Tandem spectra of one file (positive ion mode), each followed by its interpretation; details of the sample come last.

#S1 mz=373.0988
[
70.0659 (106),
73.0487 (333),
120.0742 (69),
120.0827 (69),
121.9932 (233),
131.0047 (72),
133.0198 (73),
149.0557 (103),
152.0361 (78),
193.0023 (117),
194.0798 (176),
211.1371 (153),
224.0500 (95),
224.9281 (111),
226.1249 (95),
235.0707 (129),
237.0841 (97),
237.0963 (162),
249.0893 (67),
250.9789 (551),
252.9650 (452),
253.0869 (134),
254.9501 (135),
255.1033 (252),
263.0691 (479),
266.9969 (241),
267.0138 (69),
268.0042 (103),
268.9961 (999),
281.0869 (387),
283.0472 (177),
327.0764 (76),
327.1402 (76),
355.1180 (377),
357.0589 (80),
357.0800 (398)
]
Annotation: Fragments with one fitting formula: 70.0659 C4H8N+. Retention 8.6 min.

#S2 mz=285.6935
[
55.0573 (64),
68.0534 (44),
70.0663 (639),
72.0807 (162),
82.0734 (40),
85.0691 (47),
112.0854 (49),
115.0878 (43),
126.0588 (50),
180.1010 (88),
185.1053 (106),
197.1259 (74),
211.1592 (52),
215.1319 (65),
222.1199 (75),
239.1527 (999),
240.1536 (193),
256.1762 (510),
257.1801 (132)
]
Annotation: Fragments with one fitting formula: 72.0807 C4H10N+, 70.0663 C4H8N+. Retention 8.8 min.

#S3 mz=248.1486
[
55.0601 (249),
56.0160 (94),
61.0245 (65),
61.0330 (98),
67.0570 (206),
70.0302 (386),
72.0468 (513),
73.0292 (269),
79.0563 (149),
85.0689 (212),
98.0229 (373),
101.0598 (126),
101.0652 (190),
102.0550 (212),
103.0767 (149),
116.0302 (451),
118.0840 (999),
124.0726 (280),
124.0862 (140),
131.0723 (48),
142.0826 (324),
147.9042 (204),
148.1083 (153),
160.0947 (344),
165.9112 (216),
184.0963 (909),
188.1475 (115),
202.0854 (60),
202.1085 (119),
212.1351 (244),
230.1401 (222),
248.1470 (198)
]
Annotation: Likely formula C11H21NO5 ([M+H]+, ion C11H22NO5+). Retention 8.8 min.

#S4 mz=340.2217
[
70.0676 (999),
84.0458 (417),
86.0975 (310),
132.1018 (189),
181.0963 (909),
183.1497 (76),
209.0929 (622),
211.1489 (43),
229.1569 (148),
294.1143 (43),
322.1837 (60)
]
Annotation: Best ion formula, uncertain: C17H30N3O4+. Confidence 0.65. Retention 8.8 min.
Annotated peaks: 86.0975 = C5H12N+ | 132.1018 = C6H14NO2+ | 181.0963 = C9H13N2O2+ (loss of C8H17NO2) | 183.1497 = C10H19N2O+ (loss of C7H11NO3) | 209.0929 = C10H13N2O3+ (loss of C7H17NO) | 211.1489 = C16H19+ (loss of CH11N3O4) | 229.1569 = C14H19N3+•

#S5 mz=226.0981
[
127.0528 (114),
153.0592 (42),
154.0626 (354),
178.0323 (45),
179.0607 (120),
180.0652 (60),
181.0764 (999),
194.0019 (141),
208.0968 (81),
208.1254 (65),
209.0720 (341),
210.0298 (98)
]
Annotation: Precursor loses NH3 to 209.0720, CH3NO to 181.0764. Retention 8.8 min.

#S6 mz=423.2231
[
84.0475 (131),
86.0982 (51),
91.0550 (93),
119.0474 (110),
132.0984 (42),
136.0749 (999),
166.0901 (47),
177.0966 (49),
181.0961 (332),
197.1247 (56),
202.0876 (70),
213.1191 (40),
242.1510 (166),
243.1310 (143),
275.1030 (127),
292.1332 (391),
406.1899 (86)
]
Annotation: [M+H]+ of C20H30N4O6; a weak lead is Tyr-Gln-Leu, CC(C)CC(NC(=O)C(CCC(N)=O)NC(=O)C(N)Cc1ccc(O)cc1)C(=O)O or something close to it. Class: Carboxylic acids and derivatives. Confidence 0.52. Retention 8.7 min.
Possible structures for C20H30N4O6 [M+H]+ (probability): Tyr-Gln-Leu, CC(C)CC(NC(=O)C(CCC(N)=O)NC(=O)C(N)Cc1ccc(O)cc1)C(=O)O (0.34) | Tyr-Gln-Ile, CCC(C)C(NC(=O)C(CCC(N)=O)NC(=O)C(N)Cc1ccc(O)cc1)C(=O)O (0.11) | not listed (0.55)
Annotated peaks: 91.0550 = C7H7+ | 119.0474 = C6H5N3+• | 181.0961 = C9H13N2O2+ | 197.1247 = C5H17N4O4+ | 202.0876 = C12H12NO2+ | 213.1191 = C5H17N4O5+ | 242.1510 = C11H20N3O3+ (loss of C9H11NO3) | 243.1310 = C6H19N4O6+ (loss of C14H12) | 275.1030 = C14H15N2O4+ (loss of C6H16N2O2) | 292.1332 = C19H18NO2+ (loss of CH13N3O4)

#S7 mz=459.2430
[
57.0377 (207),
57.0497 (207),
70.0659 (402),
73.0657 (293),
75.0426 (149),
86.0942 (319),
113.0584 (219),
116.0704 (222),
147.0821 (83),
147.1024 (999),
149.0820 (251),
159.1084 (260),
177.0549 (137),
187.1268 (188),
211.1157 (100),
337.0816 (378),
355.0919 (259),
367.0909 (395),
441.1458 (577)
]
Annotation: Fragments with one fitting formula: 147.1024 C7H15O3+, 116.0704 C5H10NO2+, 73.0657 C4H9O+, 70.0659 C4H8N+. Retention 8.8 min.

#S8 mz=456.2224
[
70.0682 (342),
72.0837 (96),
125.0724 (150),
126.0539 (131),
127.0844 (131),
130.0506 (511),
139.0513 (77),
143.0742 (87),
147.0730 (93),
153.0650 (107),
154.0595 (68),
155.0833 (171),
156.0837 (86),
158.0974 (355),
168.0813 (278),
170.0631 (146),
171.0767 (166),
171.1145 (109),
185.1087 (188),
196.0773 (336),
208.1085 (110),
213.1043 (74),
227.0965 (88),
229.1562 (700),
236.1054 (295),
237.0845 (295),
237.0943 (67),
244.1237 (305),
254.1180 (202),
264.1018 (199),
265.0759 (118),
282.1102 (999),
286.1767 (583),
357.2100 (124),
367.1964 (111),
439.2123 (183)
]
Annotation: Fragments with one fitting formula: 158.0974 C11H12N+, 130.0506 C5H8NO3+. Retention 8.7 min.

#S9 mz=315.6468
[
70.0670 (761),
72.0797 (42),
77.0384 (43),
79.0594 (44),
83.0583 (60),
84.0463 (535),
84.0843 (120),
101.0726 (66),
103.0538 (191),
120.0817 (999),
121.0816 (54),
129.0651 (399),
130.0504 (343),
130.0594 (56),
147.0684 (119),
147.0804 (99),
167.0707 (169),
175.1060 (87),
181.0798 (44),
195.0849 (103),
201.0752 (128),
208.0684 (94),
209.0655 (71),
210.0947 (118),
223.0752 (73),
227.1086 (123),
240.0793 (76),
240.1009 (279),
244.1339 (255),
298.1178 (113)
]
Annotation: Fragments with one fitting formula: 103.0538 C8H7+. Retention 8.8 min.

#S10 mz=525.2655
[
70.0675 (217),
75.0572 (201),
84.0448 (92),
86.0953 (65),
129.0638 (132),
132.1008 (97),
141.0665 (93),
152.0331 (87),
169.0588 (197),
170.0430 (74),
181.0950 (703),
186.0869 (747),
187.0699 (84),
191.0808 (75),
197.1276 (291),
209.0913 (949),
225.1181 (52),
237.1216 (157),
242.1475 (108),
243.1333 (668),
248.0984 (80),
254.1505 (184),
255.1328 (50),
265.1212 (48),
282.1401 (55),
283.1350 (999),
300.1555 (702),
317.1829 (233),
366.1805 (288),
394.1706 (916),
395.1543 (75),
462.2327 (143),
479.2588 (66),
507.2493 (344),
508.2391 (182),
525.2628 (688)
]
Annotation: Precursor loses NH3 to 508.2391. Fragments with one fitting formula: 84.0448 C4H6NO+. Retention 8.7 min.

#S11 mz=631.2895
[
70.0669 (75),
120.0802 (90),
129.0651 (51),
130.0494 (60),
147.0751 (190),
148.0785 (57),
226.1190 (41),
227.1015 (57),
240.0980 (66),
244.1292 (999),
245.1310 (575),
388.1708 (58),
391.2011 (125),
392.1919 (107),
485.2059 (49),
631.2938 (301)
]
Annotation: [M+H]+ of C29H39N7O9; a weak lead is NC(=O)CCC(NC(=O)C1CCCN1C(=O)C(Cc1ccccc1)NC(=O)C(CCC(N)=O)NC(=O)C1CCC(=O)N1)C(=O)O or something close to it. Class: Polypeptides. What was isolated is the M+1 isotope of that ion. Confidence 0.61. Retention 8.8 min.

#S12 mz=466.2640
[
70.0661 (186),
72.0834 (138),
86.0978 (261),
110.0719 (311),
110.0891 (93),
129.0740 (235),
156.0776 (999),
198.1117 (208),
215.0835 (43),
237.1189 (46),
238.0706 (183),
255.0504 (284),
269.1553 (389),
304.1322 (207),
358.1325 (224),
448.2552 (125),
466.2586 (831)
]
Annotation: Precursor loses H2O to 448.2552. Fragments with one fitting formula: 70.0661 C4H8N+. Retention 8.8 min.

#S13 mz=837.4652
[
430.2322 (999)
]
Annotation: Likely formula C21H33N3O5 ([2M+Na]+, ion C42H66N6NaO10+). This ion alone may not settle the call. Confidence 0.76. Retention 8.8 min.

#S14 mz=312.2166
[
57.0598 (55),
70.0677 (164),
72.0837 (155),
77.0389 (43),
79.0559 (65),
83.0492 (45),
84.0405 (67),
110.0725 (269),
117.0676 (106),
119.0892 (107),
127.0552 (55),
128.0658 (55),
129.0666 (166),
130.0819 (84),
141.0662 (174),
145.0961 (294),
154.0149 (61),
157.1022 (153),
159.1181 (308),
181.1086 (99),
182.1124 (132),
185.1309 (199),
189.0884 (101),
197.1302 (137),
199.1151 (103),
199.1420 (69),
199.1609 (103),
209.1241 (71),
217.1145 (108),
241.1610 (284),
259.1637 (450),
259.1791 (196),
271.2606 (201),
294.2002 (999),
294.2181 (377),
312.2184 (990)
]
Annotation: Best ion formula, uncertain: C17H30NO4+. Some main peaks are unassigned, so the spectrum may be mixed. Retention 8.7 min.

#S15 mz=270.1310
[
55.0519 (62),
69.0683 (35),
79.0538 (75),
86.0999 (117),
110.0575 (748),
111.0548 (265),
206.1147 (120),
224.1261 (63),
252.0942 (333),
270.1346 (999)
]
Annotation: Precursor loses CH2O2 + H2O to 206.1147. Fragments with one fitting formula: 79.0538 C6H7+. Retention 8.8 min.

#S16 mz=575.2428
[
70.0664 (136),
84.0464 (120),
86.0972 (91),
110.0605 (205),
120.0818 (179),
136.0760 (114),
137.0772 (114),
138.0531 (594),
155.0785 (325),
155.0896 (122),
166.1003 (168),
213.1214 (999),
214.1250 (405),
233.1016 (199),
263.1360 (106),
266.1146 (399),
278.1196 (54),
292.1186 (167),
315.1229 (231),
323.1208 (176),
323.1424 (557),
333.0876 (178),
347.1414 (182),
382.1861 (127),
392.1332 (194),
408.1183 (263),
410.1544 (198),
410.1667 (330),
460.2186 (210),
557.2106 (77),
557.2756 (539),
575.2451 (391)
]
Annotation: Fragments with one fitting formula: 120.0818 C8H10N+, 86.0972 C5H12N+, 70.0664 C4H8N+. Retention 8.8 min.

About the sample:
Source given for the study: vinegar
MS platform: Agilent 5977B,  TripleTOF5600
Material: commercial vinegar
Title: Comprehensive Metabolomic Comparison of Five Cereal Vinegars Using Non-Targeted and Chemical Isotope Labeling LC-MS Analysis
Tags: GC-MS, LC-MS
MassIVE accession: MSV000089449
